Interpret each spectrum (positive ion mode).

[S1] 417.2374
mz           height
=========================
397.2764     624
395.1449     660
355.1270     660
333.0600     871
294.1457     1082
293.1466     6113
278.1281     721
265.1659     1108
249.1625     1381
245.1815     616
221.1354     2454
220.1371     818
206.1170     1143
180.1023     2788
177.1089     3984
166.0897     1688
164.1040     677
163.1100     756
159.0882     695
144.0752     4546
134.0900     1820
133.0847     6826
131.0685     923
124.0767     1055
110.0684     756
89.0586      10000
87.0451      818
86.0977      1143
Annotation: Low-mass fragments fit 89.0586 C4H9O2+. Formula: undetermined. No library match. RT 225 s.

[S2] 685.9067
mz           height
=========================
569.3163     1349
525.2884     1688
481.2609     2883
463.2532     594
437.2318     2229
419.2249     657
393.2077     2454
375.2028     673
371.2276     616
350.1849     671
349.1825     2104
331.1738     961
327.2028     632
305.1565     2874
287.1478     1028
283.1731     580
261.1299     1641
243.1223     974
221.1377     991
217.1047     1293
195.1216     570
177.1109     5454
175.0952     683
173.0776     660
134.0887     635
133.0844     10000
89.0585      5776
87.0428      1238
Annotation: Low-mass fragments fit 89.0585 C4H9O2+, 87.0428 C4H7O2+. Formula: undetermined. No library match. RT 238 s.

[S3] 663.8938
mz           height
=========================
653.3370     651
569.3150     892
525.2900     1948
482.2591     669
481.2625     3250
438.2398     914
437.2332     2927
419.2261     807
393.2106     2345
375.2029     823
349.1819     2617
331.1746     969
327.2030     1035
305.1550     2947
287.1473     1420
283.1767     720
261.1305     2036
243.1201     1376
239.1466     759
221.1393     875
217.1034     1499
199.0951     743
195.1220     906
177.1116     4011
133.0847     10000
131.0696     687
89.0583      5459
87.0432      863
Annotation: Low-mass fragments fit 131.0696 C6H11O3+, 89.0583 C4H9O2+, 87.0432 C4H7O2+. Formula: undetermined. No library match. RT 237 s.

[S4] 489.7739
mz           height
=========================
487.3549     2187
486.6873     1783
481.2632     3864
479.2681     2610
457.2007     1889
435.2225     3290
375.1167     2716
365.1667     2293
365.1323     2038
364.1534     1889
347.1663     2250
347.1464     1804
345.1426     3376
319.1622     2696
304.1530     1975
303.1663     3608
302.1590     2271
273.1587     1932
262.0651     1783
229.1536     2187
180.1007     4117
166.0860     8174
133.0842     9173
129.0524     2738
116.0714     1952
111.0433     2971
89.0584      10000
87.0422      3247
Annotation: Low-mass fragments fit 89.0584 C4H9O2+, 87.0422 C4H7O2+. Formula: undetermined. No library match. RT 230 s.

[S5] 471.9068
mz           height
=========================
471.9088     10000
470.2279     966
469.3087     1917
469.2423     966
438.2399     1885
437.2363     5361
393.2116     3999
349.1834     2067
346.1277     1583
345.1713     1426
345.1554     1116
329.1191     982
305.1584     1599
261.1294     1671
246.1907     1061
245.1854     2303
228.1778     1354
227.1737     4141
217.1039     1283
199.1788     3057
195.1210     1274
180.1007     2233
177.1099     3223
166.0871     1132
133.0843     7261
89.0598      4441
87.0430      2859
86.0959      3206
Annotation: Low-mass fragments fit 89.0598 C4H9O2+, 87.0430 C4H7O2+, 86.0959 C5H12N+. Formula: undetermined. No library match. RT 240 s.

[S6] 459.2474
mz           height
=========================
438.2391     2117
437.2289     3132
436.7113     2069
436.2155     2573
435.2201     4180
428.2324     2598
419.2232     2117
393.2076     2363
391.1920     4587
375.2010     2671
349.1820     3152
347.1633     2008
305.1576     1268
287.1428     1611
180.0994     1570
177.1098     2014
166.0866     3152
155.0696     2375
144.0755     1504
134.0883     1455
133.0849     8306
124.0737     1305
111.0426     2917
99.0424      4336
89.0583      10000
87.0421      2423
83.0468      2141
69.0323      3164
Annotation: Low-mass fragments fit 89.0583 C4H9O2+, 87.0421 C4H7O2+. Formula: undetermined. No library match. RT 225 s.

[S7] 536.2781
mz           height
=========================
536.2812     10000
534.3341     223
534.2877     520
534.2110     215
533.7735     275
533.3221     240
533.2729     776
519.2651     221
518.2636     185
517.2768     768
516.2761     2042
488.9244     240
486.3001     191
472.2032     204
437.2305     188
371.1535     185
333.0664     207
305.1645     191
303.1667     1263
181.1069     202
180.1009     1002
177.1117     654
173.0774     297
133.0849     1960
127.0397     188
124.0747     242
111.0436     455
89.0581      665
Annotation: Low-mass fragments fit 111.0436 C6H7O2+, 89.0581 C4H9O2+. Formula: undetermined. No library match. RT 236 s.

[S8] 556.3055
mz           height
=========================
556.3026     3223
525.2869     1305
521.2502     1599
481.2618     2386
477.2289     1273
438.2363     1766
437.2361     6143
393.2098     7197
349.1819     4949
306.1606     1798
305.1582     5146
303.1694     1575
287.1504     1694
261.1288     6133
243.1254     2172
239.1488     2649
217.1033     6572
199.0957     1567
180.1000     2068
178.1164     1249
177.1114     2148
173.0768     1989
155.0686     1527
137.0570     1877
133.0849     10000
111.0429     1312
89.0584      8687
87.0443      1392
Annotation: Low-mass fragments fit 89.0584 C4H9O2+, 87.0443 C4H7O2+. Formula: undetermined. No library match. RT 225 s.

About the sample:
Organism or sample type: Homo sapiens
Acquired on: maXis
Preparation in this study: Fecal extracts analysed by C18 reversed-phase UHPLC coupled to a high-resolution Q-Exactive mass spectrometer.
Clinical group: ulcerative colitis
Material: feces
Dataset: IBD Severity Part 2 Human Samples
